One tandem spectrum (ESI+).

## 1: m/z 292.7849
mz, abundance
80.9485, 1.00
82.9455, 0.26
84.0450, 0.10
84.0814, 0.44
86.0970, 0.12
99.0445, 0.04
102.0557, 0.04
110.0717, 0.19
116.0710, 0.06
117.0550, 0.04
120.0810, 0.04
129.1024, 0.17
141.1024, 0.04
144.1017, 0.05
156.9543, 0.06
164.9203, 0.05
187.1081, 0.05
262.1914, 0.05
Reads as inorganic or metal-containing ion. A better scan would help confirm this. Retention 0.7 min.

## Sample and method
Source given for the study: Lingulodinium
Instrument: Q Exactive
Preparation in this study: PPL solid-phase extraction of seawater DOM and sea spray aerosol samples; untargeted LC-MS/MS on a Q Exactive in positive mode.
Method: positive mode
Setting: coastal pier, red tide bloom
Material: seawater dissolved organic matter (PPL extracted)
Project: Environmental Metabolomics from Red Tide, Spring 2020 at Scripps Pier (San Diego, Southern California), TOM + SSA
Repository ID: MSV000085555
